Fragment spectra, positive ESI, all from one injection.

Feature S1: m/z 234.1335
s (> 33 %) | 99.045 [C5H7O2+]; 125.060 [C7H9O2+]; 142.086 [C7H12NO2+ (C3H8O3 lost)]; 111.044 [C6H7O2+]; 83.050 [C5H7O+]; 202.107 [C9H16NO4+ (CH4O lost)]
m (8–33 %) | 184.097 [C9H14NO3+ (CH6O2 lost)]; 110.060 [C6H8NO+]; 143.070 [C7H11O3+ (C3H9NO2 lost)]; 128.071 [C6H10NO2+]
Identity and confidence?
[M+H]+ of C10H19NO5; a weak lead is N-(4-hydroxy-2,5-dimethoxy-6-methyloxan-3-yl)acetamide, COC1OC(C)C(OC)C(O)C1NC(C)=O or something close to it. Likely class: Organooxygen compounds. Retention time: 1.4 min.

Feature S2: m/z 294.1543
s (> 33 %) | 262.128 [C11H20NO6+ (CH4O lost)]; 244.118 [C11H18NO5+ (CH6O2 lost)]
m (8–33 %) | 84.081 [C5H10N+]; 160.097 [C7H14NO3+]; 226.107 [C11H16NO4+ (CH8O3 lost)]; 111.044 [C6H7O2+]; 221.116; 83.050 [C5H7O+]; 184.097 [C9H14NO3+]; 120.082 [C8H10N+]
Identity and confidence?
Likely formula C12H23NO7 ([M+H]+, ion C12H24NO7+). Retention time: 1.4 min.

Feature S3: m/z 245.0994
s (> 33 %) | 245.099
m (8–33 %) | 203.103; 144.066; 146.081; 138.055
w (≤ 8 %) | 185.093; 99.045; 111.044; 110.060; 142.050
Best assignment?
Tentative composition C9H18NaO6+. This scan alone may not settle the call. Retention time: 1.4 min.

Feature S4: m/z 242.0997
s (> 33 %) | 242.100 [C9H17NNaO5+ precursor]
w (≤ 8 %) | 224.091 [C9H15NNaO4+ (H2O lost)]; 224.163; 182.117; 168.102 [C9H14NO2+ (H3NaO3 lost)]; 150.091 [C9H12NO+ (H5NaO4 lost)]; 201.073; 182.081 [C9H12NO3+ (H5NaO2 lost)]; 141.065; 224.128
What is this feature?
Tentative composition C9H17NNaO5+. Retention time: 1.4 min.

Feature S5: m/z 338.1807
s (> 33 %) | 306.154; 160.097 [C7H14NO3+]; 130.086 [C6H12NO2+]
m (8–33 %) | 146.081 [C6H12NO3+]; 84.045 [C4H6NO+]; 98.060 [C5H8NO+]; 288.145 [C13H22NO6+ (CH6O2 lost)]; 87.045 [C4H7O2+]; 321.108; 144.102 [C7H14NO2+]
Annotation?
Likely formula C14H27NO8 ([M+H]+, ion C14H28NO8+). Likely class: Organooxygen compounds. Retention time: 1.5 min.

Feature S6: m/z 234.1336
s (> 33 %) | 99.045 [C5H7O2+]; 202.107 [C9H16NO4+ (CH4O lost)]; 142.086 [C7H12NO2+ (C3H8O3 lost)]; 111.044 [C6H7O2+]; 83.050 [C5H7O+]; 125.060 [C7H9O2+]; 128.071 [C6H10NO2+]; 184.097 [C9H14NO3+ (CH6O2 lost)]; 170.081 [C8H12NO3+ (C2H8O2 lost)]; 110.060 [C6H8NO+]
Which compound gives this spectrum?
[M+H]+ of C10H19NO5; a weak lead is N-(4-hydroxy-2,5-dimethoxy-6-methyloxan-3-yl)acetamide, COC1OC(C)C(OC)C(O)C1NC(C)=O or something close to it. Likely class: Organooxygen compounds. Retention time: 1.5 min.

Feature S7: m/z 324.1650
s (> 33 %) | 292.139 [C12H22NO7+ (CH4O lost)]; 116.071 [C5H10NO2+]
m (8–33 %) | 307.129; 130.086 [C6H12NO2+]; 274.128; 85.029 [C4H5O2+]; 98.060 [C5H8NO+]; 87.045 [C4H7O2+]; 127.039 [C6H7O3+]; 306.096
Identity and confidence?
Likely formula C13H25NO8 ([M+H]+, ion C13H26NO8+). This scan alone may not settle the call. Retention time: 1.5 min.

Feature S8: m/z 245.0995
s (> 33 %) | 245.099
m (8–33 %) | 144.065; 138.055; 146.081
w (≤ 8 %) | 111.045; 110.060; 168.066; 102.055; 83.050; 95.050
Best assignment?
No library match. No formula scored well. Low-mass fragments fit 168.066 C8H10NO3+, 138.055 C7H8NO2+, 110.060 C6H8NO+, 102.055 C4H8NO2+, 95.050 C6H7O+, 83.050 C5H7O+. Retention time: 1.5 min.

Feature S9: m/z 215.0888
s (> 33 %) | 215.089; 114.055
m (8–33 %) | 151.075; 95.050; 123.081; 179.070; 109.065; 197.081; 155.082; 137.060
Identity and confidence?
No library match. No formula scored well. Low-mass fragments fit 155.082 C7H11N2O2+. Retention time: 1.5 min.

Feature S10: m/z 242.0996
s (> 33 %) | 242.099 [C9H17NNaO5+ precursor]
m (8–33 %) | 224.090 [C9H15NNaO4+ (H2O lost)]; 224.125
w (≤ 8 %) | 224.162; 182.081 [C9H12NO3+ (H5NaO2 lost)]; 150.091 [C9H12NO+ (H5NaO4 lost)]; 182.117; 168.102 [C9H14NO2+ (H3NaO3 lost)]; 164.107; 210.113
Best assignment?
Tentative composition C9H17NNaO5+. This scan alone may not settle the call. Retention time: 1.5 min.

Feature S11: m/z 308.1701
s (> 33 %) | 276.144 [C12H22NO6+ (CH4O lost)]; 291.133; 134.081 [C5H12NO3+]; 97.065 [C6H9O+]; 99.045 [C5H7O2+]; 125.060 [C7H9O2+]
m (8–33 %) | 258.133; 110.061 [C6H8NO+]; 83.050 [C5H7O+]; 138.055 [C7H8NO2+]
Best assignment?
Likely formula C13H25NO7 ([M+H]+, ion C13H26NO7+). This scan alone may not settle the call. Retention time: 1.6 min.

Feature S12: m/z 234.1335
s (> 33 %) | 142.086 [C7H12NO2+ (C3H8O3 lost)]; 202.107 [C9H16NO4+ (CH4O lost)]; 99.045 [C5H7O2+]; 128.071 [C6H10NO2+]; 83.050 [C5H7O+]; 111.044 [C6H7O2+]; 125.060 [C7H9O2+]; 184.097 [C9H14NO3+ (CH6O2 lost)]; 110.060 [C6H8NO+]; 160.097 [C7H14NO3+ (C3H6O2 lost)]
What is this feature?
[M+H]+ of C10H19NO5; a weak lead is N-(4-hydroxy-2,5-dimethoxy-6-methyloxan-3-yl)acetamide, COC1OC(C)C(OC)C(O)C1NC(C)=O or something close to it. Likely class: Organooxygen compounds. Retention time: 1.6 min.

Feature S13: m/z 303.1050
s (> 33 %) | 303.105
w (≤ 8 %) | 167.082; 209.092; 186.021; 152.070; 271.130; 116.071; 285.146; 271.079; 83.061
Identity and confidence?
Tentative composition C11H20NaO8+. This ion alone may not settle the call. Retention time: 1.6 min.

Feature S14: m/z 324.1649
s (> 33 %) | 292.139 [C12H22NO7+ (CH4O lost)]; 116.071 [C5H10NO2+]; 307.128
m (8–33 %) | 274.128; 127.039 [C6H7O3+]; 85.029 [C4H5O2+]; 130.086 [C6H12NO2+]; 146.081 [C6H12NO3+]; 84.045 [C4H6NO+]; 111.045 [C6H7O2+]
What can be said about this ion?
Likely formula C13H25NO8 ([M+H]+, ion C13H26NO8+). This scan alone may not settle the call. Retention time: 1.6 min.

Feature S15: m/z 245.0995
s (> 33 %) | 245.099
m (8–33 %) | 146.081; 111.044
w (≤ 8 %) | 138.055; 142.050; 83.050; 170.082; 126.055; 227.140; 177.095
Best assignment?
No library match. No formula scored well. Low-mass fragments fit 170.082 C8H12NO3+, 138.055 C7H8NO2+, 126.055 C6H8NO2+, 83.050 C5H7O+. Retention time: 1.6 min.

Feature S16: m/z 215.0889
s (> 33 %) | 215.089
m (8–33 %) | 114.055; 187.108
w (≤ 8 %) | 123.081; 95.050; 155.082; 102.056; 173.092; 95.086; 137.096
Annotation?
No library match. No formula scored well. Low-mass fragments fit 155.082 C7H11N2O2+. Retention time: 1.6 min.

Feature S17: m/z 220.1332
s (> 33 %) | 220.133 [C13H18NO2+ precursor]; 170.081; 128.071 [C6H10NO2+ (C7H8 lost)]; 111.044 [C6H7O2+]
m (8–33 %) | 126.055 [C6H8NO2+ (C7H10 lost)]; 83.050 [C5H7O+]; 84.045 [C4H6NO+]; 110.060 [C6H8NO+]; 188.092; 112.076 [C6H10NO+]
What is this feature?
Likely formula C13H17NO2 ([M+H]+, ion C13H18NO2+). Retention time: 1.7 min.

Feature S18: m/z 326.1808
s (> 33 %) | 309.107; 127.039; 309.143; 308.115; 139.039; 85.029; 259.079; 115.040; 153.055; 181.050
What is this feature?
Tentative composition C13H28NO8+. The call may need more than this one scan. Retention time: 1.7 min.

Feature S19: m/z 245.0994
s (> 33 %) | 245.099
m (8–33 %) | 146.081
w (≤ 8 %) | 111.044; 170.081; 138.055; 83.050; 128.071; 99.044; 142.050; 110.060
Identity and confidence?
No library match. No formula scored well. Low-mass fragments fit 170.081 C8H12NO3+, 128.071 C6H10NO2+, 110.060 C6H8NO+, 83.050 C5H7O+. Retention time: 1.7 min.

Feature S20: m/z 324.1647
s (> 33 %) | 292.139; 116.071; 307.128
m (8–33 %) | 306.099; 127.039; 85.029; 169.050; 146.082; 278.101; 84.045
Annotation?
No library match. No formula scored well. Precursor loses CH4O to 292.139. Low-mass fragments fit 146.082 C6H12NO3+, 127.039 C6H7O3+, 116.071 C5H10NO2+, 85.029 C4H5O2+, 84.045 C4H6NO+. Retention time: 1.7 min.

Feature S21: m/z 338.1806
s (> 33 %) | 306.154; 146.081 [C6H12NO3+]; 130.086 [C6H12NO2+]
m (8–33 %) | 160.097 [C7H14NO3+]; 321.107; 144.102 [C7H14NO2+]; 320.117; 87.045 [C4H7O2+]; 88.076 [C4H10NO+]; 98.061 [C5H8NO+]
Best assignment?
Likely formula C14H27NO8 ([M+H]+, ion C14H28NO8+). Likely class: Organooxygen compounds. Retention time: 1.8 min.

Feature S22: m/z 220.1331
s (> 33 %) | 170.081; 220.133 [C13H18NO2+ precursor]; 128.071 [C6H10NO2+ (C7H8 lost)]; 111.044 [C6H7O2+]
m (8–33 %) | 83.050 [C5H7O+]; 126.055 [C6H8NO2+ (C7H10 lost)]; 84.045 [C4H6NO+]; 110.060 [C6H8NO+]; 188.092; 152.071 [C8H10NO2+ (C5H8 lost)]
What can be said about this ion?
Likely formula C13H17NO2 ([M+H]+, ion C13H18NO2+). Retention time: 1.8 min.

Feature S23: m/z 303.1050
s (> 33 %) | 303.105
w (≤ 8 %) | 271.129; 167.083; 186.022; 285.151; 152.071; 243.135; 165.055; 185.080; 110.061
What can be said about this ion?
Tentative composition C11H20NaO8+. This ion alone may not settle the call. Retention time: 1.8 min.

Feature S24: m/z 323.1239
s (> 33 %) | 323.124 [C15H19N2O6+ precursor]; 305.113
m (8–33 %) | 277.118 [C14H17N2O4+ (CH2O2 lost)]; 111.045 [C6H7O2+]; 305.150; 118.086 [C5H12NO2+]; 83.050 [C5H7O+]; 291.097; 129.055 [C6H9O3+]; 85.029 [C4H5O2+]
Which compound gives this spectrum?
Tentative composition C15H19N2O6+. Retention time: 1.8 min.

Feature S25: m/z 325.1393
s (> 33 %) | 325.141 [C15H21N2O6+ precursor]; 307.129 [C15H19N2O5+ (H2O lost)]
m (8–33 %) | 308.114 [C15H18NO6+ (NH3 lost)]; 289.118; 307.093; 279.134 [C14H19N2O4+ (CH2O2 lost)]; 261.122; 247.108 [C13H15N2O3+ (C2H6O3 lost)]; 280.120; 293.144
What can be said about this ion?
Likely formula C15H20N2O6 ([M+H]+, ion C15H21N2O6+). Retention time: 1.8 min.

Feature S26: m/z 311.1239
s (> 33 %) | 311.123 [C14H19N2O6+ precursor]; 293.113 [C14H17N2O5+ (H2O lost)]
m (8–33 %) | 293.150; 136.076 [C8H10NO+]; 265.119 [C13H17N2O4+ (CH2O2 lost)]; 294.099 [C14H16NO6+ (NH3 lost)]; 248.092 [C13H14NO4+ (CH5NO2 lost)]; 176.038; 275.103 [C14H15N2O4+ (2 H2O lost)]; 153.103 [C8H13N2O+]
What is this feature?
[M+H]+ of C14H18N2O6; a weak lead is NC(=O)CCC(NC(Cc1ccc(O)cc1)C(=O)O)C(=O)O or something close to it. Likely class: Carboxylic acids and derivatives. Retention time: 1.8 min.
Candidates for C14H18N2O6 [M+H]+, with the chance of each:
  NC(=O)CCC(NC(Cc1ccc(O)cc1)C(=O)O)C(=O)O 0.17
  something else 0.83

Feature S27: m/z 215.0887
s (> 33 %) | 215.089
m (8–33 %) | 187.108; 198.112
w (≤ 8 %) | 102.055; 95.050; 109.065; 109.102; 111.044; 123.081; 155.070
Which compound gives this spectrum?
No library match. No formula scored well. Retention time: 1.8 min.

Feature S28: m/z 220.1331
s (> 33 %) | 220.133 [C13H18NO2+ precursor]
m (8–33 %) | 170.081; 128.071 [C6H10NO2+ (C7H8 lost)]; 111.044 [C6H7O2+]
w (≤ 8 %) | 113.060 [C6H9O2+]; 126.055 [C6H8NO2+ (C7H10 lost)]; 118.086 [C5H12NO2+]; 83.050 [C5H7O+]; 84.045 [C4H6NO+]; 188.092
What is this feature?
Likely formula C13H17NO2 ([M+H]+, ion C13H18NO2+). Retention time: 1.9 min.

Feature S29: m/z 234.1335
s (> 33 %) | 142.086 [C7H12NO2+ (C3H8O3 lost)]; 128.071 [C6H10NO2+]; 202.107 [C9H16NO4+ (CH4O lost)]; 160.097 [C7H14NO3+ (C3H6O2 lost)]; 184.097 [C9H14NO3+ (CH6O2 lost)]; 170.081 [C8H12NO3+ (C2H8O2 lost)]; 110.060 [C6H8NO+]; 111.044 [C6H7O2+]; 125.060 [C7H9O2+]; 83.050 [C5H7O+]
Identity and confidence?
[M+H]+ of C10H19NO5; a weak lead is N-(4-hydroxy-2,5-dimethoxy-6-methyloxan-3-yl)acetamide, COC1OC(C)C(OC)C(O)C1NC(C)=O or something close to it. Likely class: Organooxygen compounds. Retention time: 1.9 min.

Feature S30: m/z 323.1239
s (> 33 %) | 323.124 [C15H19N2O6+ precursor]; 305.114 [C15H17N2O5+ (H2O lost)]
m (8–33 %) | 277.118 [C14H17N2O4+ (CH2O2 lost)]; 261.150; 305.150; 287.102; 118.086 [C5H12NO2+]; 83.050 [C5H7O+]; 243.141; 111.045 [C6H7O2+]
Which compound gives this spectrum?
Tentative composition C15H19N2O6+. Retention time: 1.9 min.

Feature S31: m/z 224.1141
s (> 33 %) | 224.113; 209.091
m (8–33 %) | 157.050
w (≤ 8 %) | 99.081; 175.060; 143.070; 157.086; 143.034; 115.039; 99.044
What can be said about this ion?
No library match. No formula scored well. Retention time: 1.9 min.

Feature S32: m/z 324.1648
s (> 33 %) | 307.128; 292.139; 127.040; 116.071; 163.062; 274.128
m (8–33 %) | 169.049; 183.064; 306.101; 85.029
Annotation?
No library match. No formula scored well. Precursor loses CH4O to 292.139. Low-mass fragments fit 127.040 C6H7O3+, 116.071 C5H10NO2+, 85.029 C4H5O2+. Retention time: 1.9 min.

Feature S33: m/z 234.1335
s (> 33 %) | 185.044; 128.071 [C6H10NO2+]; 83.050 [C5H7O+]; 111.044 [C6H7O2+]; 142.086 [C7H12NO2+ (C3H8O3 lost)]; 202.107 [C9H16NO4+ (CH4O lost)]; 184.097 [C9H14NO3+ (CH6O2 lost)]; 170.081 [C8H12NO3+ (C2H8O2 lost)]; 125.060 [C7H9O2+]; 160.097 [C7H14NO3+ (C3H6O2 lost)]
What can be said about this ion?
Composition C10H20NO5+; not identified further. Likely class: Organooxygen compounds. Retention time: 2.0 min.

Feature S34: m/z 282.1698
s (> 33 %) | 282.170 [C15H24NO4+ precursor]; 197.045
m (8–33 %) | 236.128 [C13H18NO3+ (C2H6O lost)]; 127.039 [C6H7O3+]; 169.050 [C8H9O4+]; 224.092 [C11H14NO4+ (C4H10 lost)]; 178.086 [C10H12NO2+]; 194.118 [C11H16NO2+ (C4H8O2 lost)]; 149.096 [C10H13O+]
w (≤ 8 %) | 151.076 [C9H11O2+]
What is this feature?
Tentative composition C15H24NO4+. Retention time: 2.0 min.

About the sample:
Source given for the study: environmental samples
Instrument: Q Exactive
Sample: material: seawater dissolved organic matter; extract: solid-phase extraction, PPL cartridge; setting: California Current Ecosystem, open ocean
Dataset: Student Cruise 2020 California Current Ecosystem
